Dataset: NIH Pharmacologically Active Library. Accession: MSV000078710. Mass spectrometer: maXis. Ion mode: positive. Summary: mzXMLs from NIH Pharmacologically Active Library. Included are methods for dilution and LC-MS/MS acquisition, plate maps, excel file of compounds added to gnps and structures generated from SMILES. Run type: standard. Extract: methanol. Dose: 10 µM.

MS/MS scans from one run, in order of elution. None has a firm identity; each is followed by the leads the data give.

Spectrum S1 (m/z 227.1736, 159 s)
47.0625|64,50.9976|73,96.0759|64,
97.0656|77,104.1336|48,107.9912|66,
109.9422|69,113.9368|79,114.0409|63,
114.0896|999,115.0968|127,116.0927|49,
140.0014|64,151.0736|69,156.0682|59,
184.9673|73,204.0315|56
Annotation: Tentative composition C12H23N2O2+. This scan alone may not settle the call.

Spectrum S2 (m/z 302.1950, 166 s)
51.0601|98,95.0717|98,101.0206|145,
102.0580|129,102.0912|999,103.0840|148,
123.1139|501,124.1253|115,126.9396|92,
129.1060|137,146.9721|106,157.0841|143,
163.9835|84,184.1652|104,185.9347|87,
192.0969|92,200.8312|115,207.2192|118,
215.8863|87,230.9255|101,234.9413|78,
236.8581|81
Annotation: Composition C15H28NO5+; not identified further. This scan alone may not settle the call.

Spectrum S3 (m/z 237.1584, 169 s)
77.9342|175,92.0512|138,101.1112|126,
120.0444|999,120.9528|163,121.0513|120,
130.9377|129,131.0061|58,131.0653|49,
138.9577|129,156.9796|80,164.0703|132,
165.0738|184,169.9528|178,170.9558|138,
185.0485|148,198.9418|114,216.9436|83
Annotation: Main product ions: 164.0703 C9H10NO2+, 120.0444 C7H6NO+. Likely formula C13H20N2O2 ([M+H]+, ion C13H21N2O2+). Some main peaks are unassigned, so the spectrum may be mixed.

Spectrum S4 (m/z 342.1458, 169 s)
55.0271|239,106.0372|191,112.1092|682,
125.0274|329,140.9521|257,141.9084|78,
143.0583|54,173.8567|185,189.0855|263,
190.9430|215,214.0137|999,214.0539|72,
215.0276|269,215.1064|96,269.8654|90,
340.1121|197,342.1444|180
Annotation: Composition C15H24N3O4S+; not identified further. This scan alone may not settle the call.

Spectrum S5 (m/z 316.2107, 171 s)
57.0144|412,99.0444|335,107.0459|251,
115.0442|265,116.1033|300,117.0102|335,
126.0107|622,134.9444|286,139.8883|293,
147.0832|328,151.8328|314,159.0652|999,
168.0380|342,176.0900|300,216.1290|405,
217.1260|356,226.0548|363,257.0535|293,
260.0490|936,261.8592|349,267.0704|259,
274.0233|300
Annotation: Tentative composition C16H30NO5+. This scan alone may not settle the call. Some main peaks are unassigned, so the spectrum may be mixed.

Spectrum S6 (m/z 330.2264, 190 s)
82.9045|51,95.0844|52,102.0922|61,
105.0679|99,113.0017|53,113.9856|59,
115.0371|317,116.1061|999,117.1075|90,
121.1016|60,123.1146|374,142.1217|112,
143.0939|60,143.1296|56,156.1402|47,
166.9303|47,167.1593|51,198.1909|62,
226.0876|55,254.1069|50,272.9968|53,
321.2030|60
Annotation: Assigned ions: 123.1146 C9H15+, 116.1061 C6H14NO+. Likely formula C17H31NO5 ([M+H]+, ion C17H32NO5+).

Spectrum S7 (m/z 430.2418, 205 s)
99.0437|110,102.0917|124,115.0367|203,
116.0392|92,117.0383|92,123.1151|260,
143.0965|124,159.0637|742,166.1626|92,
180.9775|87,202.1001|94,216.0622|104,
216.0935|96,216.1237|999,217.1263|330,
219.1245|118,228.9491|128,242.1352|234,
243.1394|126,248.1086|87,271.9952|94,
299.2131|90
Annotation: Likely COC(=O)CCC(=O)OCCN1C(C)(C)CC(OC(=O)CCC(=O)OC)CC1(C)C (C21H35NO8, [M+H]+). This scan alone may not settle the call.
Structure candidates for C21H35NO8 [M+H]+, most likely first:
- COC(=O)CCC(=O)OCCN1C(C)(C)CC(OC(=O)CCC(=O)OC)CC1(C)C, p=71%
- not listed, p=29%

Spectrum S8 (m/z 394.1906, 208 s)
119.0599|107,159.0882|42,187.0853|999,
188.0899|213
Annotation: Likely Pirenperone, Cc1nc2ccccn2c(=O)c1CCN1CCC(C(=O)c2ccc(F)cc2)CC1 (C23H24FN3O2, [M+H]+). Likely class: Organooxygen compounds.
Structure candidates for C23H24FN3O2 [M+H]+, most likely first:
- Pirenperone, Cc1nc2ccccn2c(=O)c1CCN1CCC(C(=O)c2ccc(F)cc2)CC1, p=87%
- not listed, p=13%

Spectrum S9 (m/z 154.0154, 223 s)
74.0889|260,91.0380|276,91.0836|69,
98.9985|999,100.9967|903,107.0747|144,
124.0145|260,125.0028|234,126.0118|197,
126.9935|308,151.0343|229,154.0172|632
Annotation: Tentative composition C6H5ClN3+. This scan alone may not settle the call.

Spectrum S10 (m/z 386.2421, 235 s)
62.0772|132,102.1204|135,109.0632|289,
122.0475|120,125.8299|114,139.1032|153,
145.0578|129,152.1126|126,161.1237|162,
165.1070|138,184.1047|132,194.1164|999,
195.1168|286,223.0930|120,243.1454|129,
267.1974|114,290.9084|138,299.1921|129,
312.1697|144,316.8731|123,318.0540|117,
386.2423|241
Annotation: Assigned ions: 312.1697 C18H22N3O2+, 195.1168 C15H15+, 194.1164 C11H16NO2+. Likely COc1ccccc1N1CCN(CCN2C(=O)CC3(CCCC3)CC2=O)CC1 (C22H31N3O3, [M+H]+). Likely class: Diazinanes.
Structure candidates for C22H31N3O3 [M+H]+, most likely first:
- COc1ccccc1N1CCN(CCN2C(=O)CC3(CCCC3)CC2=O)CC1, p=83%
- not listed, p=17%

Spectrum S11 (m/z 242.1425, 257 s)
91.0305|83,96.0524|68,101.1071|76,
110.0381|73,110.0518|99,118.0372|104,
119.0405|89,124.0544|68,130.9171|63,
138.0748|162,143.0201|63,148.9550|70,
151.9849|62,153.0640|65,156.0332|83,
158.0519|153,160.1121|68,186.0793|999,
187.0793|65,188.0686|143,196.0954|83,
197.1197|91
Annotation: Peaks explained: 186.0793 C6H12N5S+, 101.1071 C5H13N2+. [M+H]+ of C10H19N5S; best candidate, uncertain: Terbutryn, CCNc1nc(NC(C)(C)C)nc(SC)n1. Likely class: Triazines.
Structure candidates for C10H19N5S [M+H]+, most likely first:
- Terbutryn, CCNc1nc(NC(C)(C)C)nc(SC)n1, p=61%
- not listed, p=39%

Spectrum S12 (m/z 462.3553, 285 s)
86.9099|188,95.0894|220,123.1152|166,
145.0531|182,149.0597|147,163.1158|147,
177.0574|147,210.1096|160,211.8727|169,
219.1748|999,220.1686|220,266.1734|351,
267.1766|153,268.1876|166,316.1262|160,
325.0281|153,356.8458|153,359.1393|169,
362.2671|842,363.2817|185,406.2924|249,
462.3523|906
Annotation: Tentative composition C28H48NO4+. This scan alone may not settle the call.

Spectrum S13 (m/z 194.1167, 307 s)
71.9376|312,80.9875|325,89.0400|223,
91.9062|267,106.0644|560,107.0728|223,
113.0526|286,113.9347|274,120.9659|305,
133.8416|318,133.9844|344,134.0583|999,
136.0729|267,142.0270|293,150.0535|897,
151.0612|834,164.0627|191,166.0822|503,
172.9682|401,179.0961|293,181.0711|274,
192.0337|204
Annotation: Fragments: 150.0535 C8H8NO2+, 134.0583 C8H8NO+, 106.0644 C7H8N+. Tentatively Ethyl 4-(dimethylamino)benzoate, CCOC(=O)c1ccc(N(C)C)cc1 or a related isomer (C11H15NO2, [M+H]+). Some main peaks are unassigned, so the spectrum may be mixed.

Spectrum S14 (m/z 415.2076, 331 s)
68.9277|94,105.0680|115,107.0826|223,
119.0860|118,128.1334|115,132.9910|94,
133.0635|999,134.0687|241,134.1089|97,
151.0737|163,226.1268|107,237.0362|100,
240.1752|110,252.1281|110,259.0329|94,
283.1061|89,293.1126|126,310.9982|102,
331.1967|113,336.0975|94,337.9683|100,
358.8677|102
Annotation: Likely formula C22H32O6 ([M+Na]+, ion C22H32NaO6+). This scan alone may not settle the call.
Structure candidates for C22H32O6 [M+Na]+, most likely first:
- CC(=O)OCC(=CC(=O)O)CCC1C(C=O)=CC(O)C2C(C)(C)CCCC12C, p=24%
- not listed, p=76%

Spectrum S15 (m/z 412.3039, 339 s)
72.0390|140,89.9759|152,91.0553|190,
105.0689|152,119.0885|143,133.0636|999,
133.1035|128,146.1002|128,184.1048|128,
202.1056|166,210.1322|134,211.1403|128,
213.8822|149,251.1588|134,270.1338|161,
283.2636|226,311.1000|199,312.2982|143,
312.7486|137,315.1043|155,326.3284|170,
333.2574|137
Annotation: Fragment formulas: 283.2636 C18H35O2+, 270.1338 C13H20NO5+, 202.1056 C9H16NO4+, 133.0636 C9H9O+, 105.0689 C8H9+, 91.0553 C7H7+. Tentative composition C23H42NO5+. Some main peaks are unassigned, so the spectrum may be mixed.

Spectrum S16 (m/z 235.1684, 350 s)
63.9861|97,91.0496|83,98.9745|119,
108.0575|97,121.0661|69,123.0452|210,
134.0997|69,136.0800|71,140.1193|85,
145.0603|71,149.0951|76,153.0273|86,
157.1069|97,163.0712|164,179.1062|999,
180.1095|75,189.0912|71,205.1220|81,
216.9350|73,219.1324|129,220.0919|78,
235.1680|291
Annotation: Fragment formulas: 205.1220 C13H17O2+, 179.1062 C11H15O2+, 123.0452 C7H7O2+. Tentative composition C15H23O2+.

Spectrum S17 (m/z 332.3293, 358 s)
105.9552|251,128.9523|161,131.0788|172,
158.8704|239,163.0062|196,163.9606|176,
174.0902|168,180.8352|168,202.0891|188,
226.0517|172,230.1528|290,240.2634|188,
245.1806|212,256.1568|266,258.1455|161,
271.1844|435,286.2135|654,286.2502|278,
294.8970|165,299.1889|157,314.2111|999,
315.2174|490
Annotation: Tentative composition C23H42N+. This scan alone may not settle the call. Some main peaks are unassigned, so the spectrum may be mixed.

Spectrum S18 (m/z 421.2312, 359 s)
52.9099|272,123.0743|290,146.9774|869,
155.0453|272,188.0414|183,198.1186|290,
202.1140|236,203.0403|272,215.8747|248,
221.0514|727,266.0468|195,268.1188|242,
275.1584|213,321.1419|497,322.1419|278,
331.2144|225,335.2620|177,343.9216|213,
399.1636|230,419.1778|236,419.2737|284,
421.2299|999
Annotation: Tentative composition C18H39NaO7P+. Some main peaks are unassigned, so the spectrum may be mixed.

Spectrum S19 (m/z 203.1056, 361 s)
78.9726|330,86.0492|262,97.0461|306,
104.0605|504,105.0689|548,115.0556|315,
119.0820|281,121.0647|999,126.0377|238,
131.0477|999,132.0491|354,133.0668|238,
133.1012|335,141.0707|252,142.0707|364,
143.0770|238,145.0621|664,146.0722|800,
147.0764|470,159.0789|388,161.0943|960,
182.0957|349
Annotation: Tentative composition C13H15O2+. Some main peaks are unassigned, so the spectrum may be mixed.

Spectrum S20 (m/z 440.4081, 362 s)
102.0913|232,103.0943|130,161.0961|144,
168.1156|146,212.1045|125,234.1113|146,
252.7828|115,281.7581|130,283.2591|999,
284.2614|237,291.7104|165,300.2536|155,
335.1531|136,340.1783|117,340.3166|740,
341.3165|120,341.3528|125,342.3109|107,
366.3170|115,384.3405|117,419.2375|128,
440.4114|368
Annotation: Likely formula C27H53NO3 ([M+H]+, ion C27H54NO3+). Likely class: Fatty Acyls. This scan alone may not settle the call.
Structure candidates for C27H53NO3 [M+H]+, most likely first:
- CCCCCCCCCCCCCCCC(=O)OCCN1C(C)(C)CC(O)CC1(C)C (in silico), p=19%
- not listed, p=81%

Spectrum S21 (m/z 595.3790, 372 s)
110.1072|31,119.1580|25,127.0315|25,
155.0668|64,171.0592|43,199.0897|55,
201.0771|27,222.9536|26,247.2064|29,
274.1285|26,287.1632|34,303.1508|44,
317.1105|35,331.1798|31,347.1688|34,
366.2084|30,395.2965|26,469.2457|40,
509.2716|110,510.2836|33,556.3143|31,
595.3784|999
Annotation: Tentative composition C33H55O9+. This scan alone may not settle the call.

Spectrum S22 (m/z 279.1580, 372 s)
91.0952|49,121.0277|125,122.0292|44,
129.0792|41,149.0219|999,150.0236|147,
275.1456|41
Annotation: Assigned ions: 149.0219 C8H5O3+, 121.0277 C7H5O2+. Tentatively Dibutyl phthalate, CCCCOC(=O)c1ccccc1C(=O)OCCCC or a related isomer (C16H22O4, [M+H]+). Likely class: Benzene and substituted derivatives.
Structure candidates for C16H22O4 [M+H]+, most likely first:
- Octyl hydrogen phthalate, CCCCCCCCOC(=O)c1ccccc1C(=O)O, p=30%
- Butyl isobutyl phthalate, CCCCOC(=O)c1ccccc1C(=O)OCC(C)C, p=12%
- Dibutyl phthalate, CCCCOC(=O)c1ccccc1C(=O)OCCCC, p=8%
- Diisobutyl phthalate, CC(C)COC(=O)c1ccccc1C(=O)OCC(C)C, p=6%
- not listed, p=44%
